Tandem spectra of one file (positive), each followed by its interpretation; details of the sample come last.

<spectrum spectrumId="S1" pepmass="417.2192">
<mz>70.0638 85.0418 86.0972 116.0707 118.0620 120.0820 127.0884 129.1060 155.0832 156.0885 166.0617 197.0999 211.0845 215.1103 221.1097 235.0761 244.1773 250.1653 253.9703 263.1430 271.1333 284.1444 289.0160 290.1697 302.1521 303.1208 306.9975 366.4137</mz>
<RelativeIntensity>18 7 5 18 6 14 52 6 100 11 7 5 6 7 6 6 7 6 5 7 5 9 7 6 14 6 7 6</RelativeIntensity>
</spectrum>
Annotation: Best ion formula, uncertain: C21H29N4O5+. This scan alone may not settle the call. Estimated probability 0.77. Observed at 2.5 min.
Possible structures for C21H28N4O5 [M+H]+ (probability): NC(Cc1ccccc1)C(=O)N1CCCC1C(=O)NCC(=O)N1CCCC1C(=O)O, p=0.23 | NCC(=O)N1CCCC1C(=O)NC(Cc1ccccc1)C(=O)N1CCCC1C(=O)O (in silico), p=0.05 | other, p=0.72
Assigned peaks: 290.1697 C12H24N3O5+ | 271.1333 C17H19O3+ | 263.1430 C19H19O+ | 250.1653 C11H24NO5+ | 221.1097 C15H13N2+ | 166.0617 C7H8N3O2+ | 155.0832 C7H11N2O2+ | 127.0884 C6H11N2O+ | 120.0820 C8H10N+ | 118.0620 C3H8N3O2+ | 116.0707 C5H10NO2+ | 86.0972 C5H12N+ | 70.0638 C4H8N+

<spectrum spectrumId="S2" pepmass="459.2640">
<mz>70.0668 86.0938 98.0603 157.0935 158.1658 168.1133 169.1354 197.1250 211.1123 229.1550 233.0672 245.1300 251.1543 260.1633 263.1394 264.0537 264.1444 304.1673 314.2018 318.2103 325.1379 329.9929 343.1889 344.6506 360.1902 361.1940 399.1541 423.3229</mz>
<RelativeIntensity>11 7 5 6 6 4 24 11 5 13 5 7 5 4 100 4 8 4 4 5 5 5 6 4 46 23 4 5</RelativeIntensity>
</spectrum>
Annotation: Best ion formula, uncertain: C24H35N4O5+. This scan alone may not settle the call. Estimated probability 0.77. Observed at 2.5 min.
Possible structures for C24H34N4O5 [M+H]+ (probability): CC(C)C(N)C(=O)N1CCCC1C(=O)N1CCCC1C(=O)NC(Cc1ccccc1)C(=O)O (in silico), p=0.08 | CC(C)C(NC(=O)C1CCCN1)C(=O)N1CCCC1C(=O)NC(Cc1ccccc1)C(=O)O (in silico), p=0.04 | other, p=0.88
Assigned peaks: 361.1940 C23H25N2O2+ (CH10N2O3 lost) | 360.1902 C19H26N3O4+ (C5H9NO lost) | 263.1394 C14H19N2O3+ | 251.1543 C17H19N2+ | 233.0672 C10H9N4O3+ | 229.1550 C11H21N2O3+ | 211.1123 C15H15O+ | 197.1250 C5H17N4O4+ | 169.1354 C9H17N2O+ | 168.1133 C8H14N3O+ | 158.1658 C8H20N3+ | 98.0603 C5H8NO+ | 70.0668 C4H8N+

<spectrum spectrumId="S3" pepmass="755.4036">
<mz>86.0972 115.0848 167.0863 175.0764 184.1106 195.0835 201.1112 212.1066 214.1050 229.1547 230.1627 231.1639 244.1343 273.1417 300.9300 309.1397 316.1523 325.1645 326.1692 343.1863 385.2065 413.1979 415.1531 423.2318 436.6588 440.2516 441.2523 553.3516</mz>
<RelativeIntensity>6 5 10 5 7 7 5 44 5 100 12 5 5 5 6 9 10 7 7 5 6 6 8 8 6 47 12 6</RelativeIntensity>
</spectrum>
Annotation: Ion C33H55N8O12+, likely [M+H]+ of C33H54N8O12; structure open. Estimated probability 0.83. Observed at 2.6 min.
Assigned peaks: 229.1547 C11H21N2O3+ | 212.1066 C14H14NO+ | 184.1106 C13H14N+ | 175.0764 C11H11O2+ | 167.0863 C13H11+ | 86.0972 C5H12N+

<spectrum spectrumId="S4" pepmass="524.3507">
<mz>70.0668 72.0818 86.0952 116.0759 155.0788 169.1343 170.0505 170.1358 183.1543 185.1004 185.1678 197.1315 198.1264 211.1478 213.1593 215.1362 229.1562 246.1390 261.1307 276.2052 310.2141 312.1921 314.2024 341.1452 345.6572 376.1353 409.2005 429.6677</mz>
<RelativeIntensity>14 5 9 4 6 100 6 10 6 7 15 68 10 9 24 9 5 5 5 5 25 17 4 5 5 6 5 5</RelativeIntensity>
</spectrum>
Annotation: Ion C26H46N5O6+, likely [M+H]+ of C26H45N5O6; structure open. Likely class: Polypeptides. This scan alone may not settle the call. Estimated probability 0.81. Observed at 2.6 min.
Possible structures for C26H45N5O6 [M+H]+ (probability): CC(C)CC(NC(=O)C(N)C(C)C)C(=O)N1CCCC1C(=O)NC(C(=O)N1CCCC1C(=O)O)C(C)C, p=0.48 | CCC(C)C(NC(=O)C(N)C(C)C)C(=O)N1CCCC1C(=O)NC(C(=O)N1CCCC1C(=O)O)C(C)C (in silico), p=0.03 | other, p=0.49
Assigned peaks: 341.1452 C14H21N4O6+ | 314.2024 C10H28N5O6+ | 312.1921 C15H26N3O4+ | 310.2141 C16H28N3O3+ | 261.1307 C12H21O6+ | 213.1593 C11H21N2O2+ | 211.1478 C16H19+ | 198.1264 C14H16N+ | 197.1315 C15H17+ | 169.1343 C9H17N2O+ | 86.0952 C5H12N+ | 72.0818 C4H10N+ | 70.0668 C4H8N+

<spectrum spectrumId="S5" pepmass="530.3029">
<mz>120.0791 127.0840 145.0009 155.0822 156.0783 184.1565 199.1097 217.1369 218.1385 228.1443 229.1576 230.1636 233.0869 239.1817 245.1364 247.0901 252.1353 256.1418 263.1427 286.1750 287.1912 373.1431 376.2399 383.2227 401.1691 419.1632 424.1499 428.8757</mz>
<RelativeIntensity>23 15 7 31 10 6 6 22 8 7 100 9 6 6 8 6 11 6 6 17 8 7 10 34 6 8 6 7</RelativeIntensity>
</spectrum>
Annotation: Ion C27H40N5O6+, likely [M+H]+ of C27H39N5O6; structure open. This scan alone may not settle the call. Estimated probability 0.77. Observed at 2.6 min.
Possible structures for C27H39N5O6 [M+H]+ (probability): CCC(C)C(NC(=O)C1CCCN1C(=O)CNC(=O)C1CCCN1C(=O)C(N)Cc1ccccc1)C(=O)O, p=0.26 | CC(C)CC(NC(=O)C1CCCN1C(=O)CNC(=O)C1CCCN1C(=O)C(N)Cc1ccccc1)C(=O)O (in silico), p=0.06 | CCC(C)C(NC(=O)C1CCCN1C(=O)C(Cc1ccccc1)NC(=O)C1CCCN1C(=O)CN)C(=O)O, p=0.03 | other, p=0.65
Assigned peaks: 401.1691 C21H25N2O6+ | 373.1431 C19H21N2O6+ | 263.1427 C19H19O+ | 247.0901 C9H15N2O6+ | 245.1364 C12H21O5+ | 239.1817 C18H23+ | 233.0869 C7H13N4O5+ | 229.1576 C16H21O+ | 228.1443 C9H18N5O2+ | 184.1565 C8H18N5+ | 155.0822 C7H11N2O2+ | 120.0791 C8H10N+

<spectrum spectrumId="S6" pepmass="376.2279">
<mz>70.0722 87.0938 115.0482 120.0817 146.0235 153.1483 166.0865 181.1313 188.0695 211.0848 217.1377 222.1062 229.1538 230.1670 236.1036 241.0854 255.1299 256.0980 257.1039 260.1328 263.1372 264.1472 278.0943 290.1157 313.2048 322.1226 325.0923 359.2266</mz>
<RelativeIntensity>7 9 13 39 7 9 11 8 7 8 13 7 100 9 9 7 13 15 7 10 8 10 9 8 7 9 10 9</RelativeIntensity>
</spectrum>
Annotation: Best ion formula, uncertain: C20H30N3O4+. This scan alone may not settle the call. Estimated probability 0.67. Observed at 2.6 min.
Possible structures for C20H29N3O4 [M+H]+ (probability): Phe-Pro-Ile, CCC(C)C(NC(=O)C1CCCN1C(=O)C(N)Cc1ccccc1)C(=O)O, p=0.25 | CC(C)C(NC(=O)C1CCN(C(=O)C(N)Cc2ccccc2)CC1)C(=O)O, p=0.06 | other, p=0.69
Assigned peaks: 290.1157 C14H16N3O4+ (C6H14 lost) | 263.1372 C14H19N2O3+ | 236.1036 C11H14N3O3+ | 230.1670 C14H20N3+ | 229.1538 C11H21N2O3+ | 188.0695 C11H10NO2+ | 181.1313 C10H17N2O+ | 166.0865 C9H12NO2+ | 120.0817 C8H10N+

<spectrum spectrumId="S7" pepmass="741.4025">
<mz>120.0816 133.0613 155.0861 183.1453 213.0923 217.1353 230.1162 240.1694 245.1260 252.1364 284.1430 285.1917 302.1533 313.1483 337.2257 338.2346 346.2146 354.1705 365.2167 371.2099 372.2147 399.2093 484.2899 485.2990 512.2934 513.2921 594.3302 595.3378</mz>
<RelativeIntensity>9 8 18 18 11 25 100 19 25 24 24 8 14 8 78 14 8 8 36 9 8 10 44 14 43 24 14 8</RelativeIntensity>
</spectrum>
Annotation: [M+H]+ of C36H52N8O9; a weak lead is CCC(C)C(NC(=O)C1CCCN1C(=O)CNC(=O)C1CCCN1C(=O)C(N)Cc1ccccc1)C(=O)N1CCCC1C(=O)NC(CC(N)=O)C(=O)O or something close to it. Estimated probability 0.61. Observed at 2.7 min.
Possible structures for C36H52N8O9 [M+H]+ (probability): CCC(C)C(NC(=O)C1CCCN1C(=O)CNC(=O)C1CCCN1C(=O)C(N)Cc1ccccc1)C(=O)N1CCCC1C(=O)NC(CC(N)=O)C(=O)O, p=0.61 | CC(C)CC(NC(=O)C1CCCN1C(=O)CNC(=O)C1CCCN1C(=O)C(N)Cc1ccccc1)C(=O)N1CCCC1C(=O)NC(CC(N)=O)C(=O)O (in silico), p=0.03 | other, p=0.36
Assigned peaks: 285.1917 C13H25N4O3+ | 217.1353 C13H17N2O+ | 155.0861 C12H11+ | 133.0613 C4H9N2O3+ | 120.0816 C8H10N+

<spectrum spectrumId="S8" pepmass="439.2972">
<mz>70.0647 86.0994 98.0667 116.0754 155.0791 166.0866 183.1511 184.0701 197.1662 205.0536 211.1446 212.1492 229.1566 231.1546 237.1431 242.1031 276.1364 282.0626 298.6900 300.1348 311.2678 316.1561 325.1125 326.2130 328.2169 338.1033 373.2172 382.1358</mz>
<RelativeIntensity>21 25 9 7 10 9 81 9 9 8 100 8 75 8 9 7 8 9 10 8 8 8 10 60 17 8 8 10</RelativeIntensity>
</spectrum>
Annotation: Best ion formula, uncertain: C22H39N4O5+. This scan alone may not settle the call. Estimated probability 0.69. Observed at 2.7 min.
Assigned peaks: 326.2130 C21H28NO2+ | 311.2678 C18H35N2O2+ | 242.1031 C11H16NO5+ | 237.1431 C9H21N2O5+ | 211.1446 C11H19N2O2+ | 197.1662 C11H21N2O+ | 184.0701 C7H10N3O3+ | 183.1511 C10H19N2O+ | 166.0866 C9H12NO2+ | 70.0647 C4H8N+

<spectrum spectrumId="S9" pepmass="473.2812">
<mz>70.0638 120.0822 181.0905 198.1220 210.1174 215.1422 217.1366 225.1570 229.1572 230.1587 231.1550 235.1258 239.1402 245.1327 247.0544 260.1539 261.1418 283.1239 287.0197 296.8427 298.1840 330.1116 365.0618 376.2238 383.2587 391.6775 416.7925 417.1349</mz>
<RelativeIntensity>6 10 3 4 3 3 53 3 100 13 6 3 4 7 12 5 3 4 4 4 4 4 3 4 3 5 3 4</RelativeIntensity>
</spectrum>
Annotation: Ion C25H37N4O5+, likely [M+H]+ of C25H36N4O5; structure open. Likely class: Polypeptides. This scan alone may not settle the call. Estimated probability 0.85. Observed at 2.8 min.
Possible structures for C25H36N4O5 [M+H]+ (probability): CCC(C)C(NC(=O)C1CCCN1C(=O)C(Cc1ccccc1)NC(=O)C1CCCN1)C(=O)O (in silico), p=0.15 | CC(C)CC(NC(=O)C1CCCN1C(=O)C(Cc1ccccc1)NC(=O)C1CCCN1)C(=O)O (in silico), p=0.03 | other, p=0.82
Assigned peaks: 376.2238 C20H30N3O4+ (C5H7NO lost) | 245.1327 C19H17+ | 120.0822 C8H10N+ | 70.0638 C4H8N+

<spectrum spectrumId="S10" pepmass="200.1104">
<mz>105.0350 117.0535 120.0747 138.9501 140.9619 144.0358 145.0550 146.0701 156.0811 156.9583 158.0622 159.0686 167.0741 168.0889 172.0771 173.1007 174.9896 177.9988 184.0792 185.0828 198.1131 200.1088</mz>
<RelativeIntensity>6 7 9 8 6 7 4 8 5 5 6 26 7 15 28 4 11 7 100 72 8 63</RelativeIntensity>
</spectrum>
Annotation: Reads as calcium adduct ion (CaC9H20O2+). Estimated probability 0.57. Observed at 2.8 min.

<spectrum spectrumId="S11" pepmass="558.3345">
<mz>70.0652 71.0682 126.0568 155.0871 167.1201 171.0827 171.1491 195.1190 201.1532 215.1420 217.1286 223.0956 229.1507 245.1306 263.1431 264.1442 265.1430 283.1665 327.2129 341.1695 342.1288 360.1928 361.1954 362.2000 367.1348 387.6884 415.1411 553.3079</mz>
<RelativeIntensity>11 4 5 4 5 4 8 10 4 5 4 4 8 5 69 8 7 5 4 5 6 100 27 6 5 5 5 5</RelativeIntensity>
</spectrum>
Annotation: Likely CC(C)C(N)C(=O)NC(C(=O)N1CCCC1C(=O)N1CCCC1C(=O)NC(Cc1ccccc1)C(=O)O)C(C)C or a close isomer (C29H43N5O6, [M+H]+). Likely class: Polypeptides. Estimated probability 0.75. Observed at 2.8 min.
Possible structures for C29H43N5O6 [M+H]+ (probability): CC(C)C(N)C(=O)NC(C(=O)N1CCCC1C(=O)N1CCCC1C(=O)NC(Cc1ccccc1)C(=O)O)C(C)C, p=0.75 | other, p=0.25
Assigned peaks: 360.1928 C19H26N3O4+ | 341.1695 C16H25N2O6+ | 263.1431 C19H19O+ | 217.1286 C8H17N4O3+ | 215.1420 C15H19O+ | 195.1190 C15H15+ | 171.1491 C9H19N2O+ | 126.0568 C6H8NO2+ | 70.0652 C4H8N+

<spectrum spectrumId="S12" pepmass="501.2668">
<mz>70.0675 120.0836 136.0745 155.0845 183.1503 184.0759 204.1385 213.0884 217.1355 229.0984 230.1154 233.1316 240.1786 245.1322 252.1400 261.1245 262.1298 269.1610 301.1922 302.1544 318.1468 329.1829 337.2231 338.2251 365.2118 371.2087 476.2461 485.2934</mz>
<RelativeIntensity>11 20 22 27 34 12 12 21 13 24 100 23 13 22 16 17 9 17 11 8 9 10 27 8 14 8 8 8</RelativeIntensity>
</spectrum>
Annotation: Best ion formula, uncertain: C21H37N6O8+. This spectrum alone may not be enough to confirm it. Estimated probability 0.51. Observed at 2.9 min.
Assigned peaks: 302.1544 C9H24N3O8+ | 301.1922 C18H25N2O2+ | 252.1400 C17H18NO+ | 217.1355 C13H17N2O+ | 204.1385 C13H18NO+ | 184.0759 C12H10NO+ | 183.1503 C10H19N2O+ | 155.0845 C12H11+

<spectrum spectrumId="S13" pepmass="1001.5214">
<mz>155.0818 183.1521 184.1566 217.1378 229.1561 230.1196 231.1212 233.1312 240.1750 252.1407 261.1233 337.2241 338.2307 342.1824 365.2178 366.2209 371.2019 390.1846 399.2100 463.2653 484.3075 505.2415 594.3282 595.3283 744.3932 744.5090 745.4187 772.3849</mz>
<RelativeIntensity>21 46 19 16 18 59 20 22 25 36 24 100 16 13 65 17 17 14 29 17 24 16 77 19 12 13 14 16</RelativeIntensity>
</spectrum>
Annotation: Ion C50H69N10O12+, likely [M+H]+ of C50H68N10O12; structure open. This scan alone may not settle the call. Estimated probability 0.84. Observed at 2.9 min.
Possible structures for C50H68N10O12 [M+H]+ (probability): CCC(C)C(NC(=O)C1CCCN1C(=O)CNC(=O)C1CCCN1C(=O)C(Cc1ccccc1)NC(=O)C1CCCN1C(=O)C(N)Cc1ccc(O)cc1)C(=O)N1CCCC1C(=O)NC(CC(N)=O)C(=O)O, p=0.24 | other, p=0.76
Assigned peaks: 233.1312 C18H17+ | 155.0818 C7H11N2O2+

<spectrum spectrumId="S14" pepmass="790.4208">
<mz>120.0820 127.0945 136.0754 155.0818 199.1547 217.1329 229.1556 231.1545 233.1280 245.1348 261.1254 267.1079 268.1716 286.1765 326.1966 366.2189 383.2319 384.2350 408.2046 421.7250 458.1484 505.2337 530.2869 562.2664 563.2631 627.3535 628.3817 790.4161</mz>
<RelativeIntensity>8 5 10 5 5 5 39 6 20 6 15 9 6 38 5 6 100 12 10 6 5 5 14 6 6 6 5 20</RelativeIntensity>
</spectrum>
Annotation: [M+H]+ of C41H55N7O9; a weak lead is CCC(C)C(NC(=O)C1CCCN1C(=O)CNC(=O)C1CCCN1C(=O)C(Cc1ccccc1)NC(=O)C1CCCN1C(=O)C(N)Cc1ccc(O)cc1)C(=O)O or something close to it. Estimated probability 0.63. Observed at 3.0 min.
Possible structures for C41H55N7O9 [M+H]+ (probability): CCC(C)C(NC(=O)C1CCCN1C(=O)CNC(=O)C1CCCN1C(=O)C(Cc1ccccc1)NC(=O)C1CCCN1C(=O)C(N)Cc1ccc(O)cc1)C(=O)O, p=0.63 | other, p=0.37
Assigned peaks: 790.4161 C41H56N7O9+ (precursor) | 233.1280 C13H17N2O2+ | 231.1545 C8H19N6O2+ | 229.1556 C11H21N2O3+ | 217.1329 C13H17N2O+ | 199.1547 C9H19N4O+ | 155.0818 C7H11N2O2+ | 136.0754 C8H10NO+ | 120.0820 C8H10N+

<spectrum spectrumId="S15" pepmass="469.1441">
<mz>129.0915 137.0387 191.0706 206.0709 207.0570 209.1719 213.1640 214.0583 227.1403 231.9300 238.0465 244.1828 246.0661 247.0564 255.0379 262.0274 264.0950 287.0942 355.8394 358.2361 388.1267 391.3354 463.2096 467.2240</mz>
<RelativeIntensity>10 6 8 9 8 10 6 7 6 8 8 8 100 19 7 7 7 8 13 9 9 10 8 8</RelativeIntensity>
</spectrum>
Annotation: Tentatively phenazine-1-carboxamide, NC(=O)c1cccc2nc3ccccc3nc12 (C13H9N3O, [2M+Na]+). This ion alone may not settle the call. Estimated probability 0.69. Observed at 3.1 min.
Assigned peaks: 287.0942 C17H11N4O+ | 214.0583 C9H9N3NaO2+ | 207.0570 C13H7N2O+

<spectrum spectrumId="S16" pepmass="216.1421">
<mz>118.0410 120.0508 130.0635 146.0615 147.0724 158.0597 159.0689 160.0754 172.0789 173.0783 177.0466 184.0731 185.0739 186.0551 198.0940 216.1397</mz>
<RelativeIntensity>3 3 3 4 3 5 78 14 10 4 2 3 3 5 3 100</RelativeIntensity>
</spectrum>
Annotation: Ion C14H18NO+, likely [M+H]+ of C14H17NO; structure open. Estimated probability 0.86. Observed at 3.3 min.
Possible structures for C14H17NO [M+H]+ (probability): Pseudane V, CCCCCc1cc(=O)c2ccccc2[nH]1, p=0.21 | other, p=0.79
Assigned peaks: 216.1397 C14H18NO+ (precursor) | 160.0754 C10H10NO+ (C4H8 lost) | 158.0597 C10H8NO+ (C4H10 lost) | 146.0615 C9H8NO+ (C5H10 lost)

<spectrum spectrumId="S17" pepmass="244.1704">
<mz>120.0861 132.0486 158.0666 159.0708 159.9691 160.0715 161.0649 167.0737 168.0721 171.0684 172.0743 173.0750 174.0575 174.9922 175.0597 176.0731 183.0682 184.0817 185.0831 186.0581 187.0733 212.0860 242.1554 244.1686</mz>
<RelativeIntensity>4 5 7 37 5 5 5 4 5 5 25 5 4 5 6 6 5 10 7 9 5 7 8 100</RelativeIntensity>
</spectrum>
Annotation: Best ion formula, uncertain: C16H22NO+. Observed at 3.5 min.

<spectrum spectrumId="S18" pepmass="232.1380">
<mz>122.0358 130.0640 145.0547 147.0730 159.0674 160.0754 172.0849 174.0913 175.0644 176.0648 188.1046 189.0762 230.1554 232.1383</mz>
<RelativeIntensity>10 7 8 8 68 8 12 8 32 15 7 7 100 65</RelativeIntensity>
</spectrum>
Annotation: Reads as calcium adduct ion (CaC13H22N+). Estimated probability 0.53. Observed at 3.6 min.

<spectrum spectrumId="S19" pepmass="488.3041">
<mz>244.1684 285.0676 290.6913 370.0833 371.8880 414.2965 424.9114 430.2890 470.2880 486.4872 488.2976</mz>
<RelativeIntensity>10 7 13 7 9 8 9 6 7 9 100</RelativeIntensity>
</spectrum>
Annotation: Best ion formula, uncertain: C26H43NNaO6+. This scan alone may not settle the call. Observed at 3.6 min.

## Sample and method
Source: Pseudomonas aeruginosa
Instrument: microTOF LC
Preparation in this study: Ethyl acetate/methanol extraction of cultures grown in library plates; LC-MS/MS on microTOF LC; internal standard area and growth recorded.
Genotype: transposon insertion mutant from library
Strain: PA14
Extract: ethyl acetate/methanol
Project: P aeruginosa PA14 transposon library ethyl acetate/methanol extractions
Keywords: proteomics
Repository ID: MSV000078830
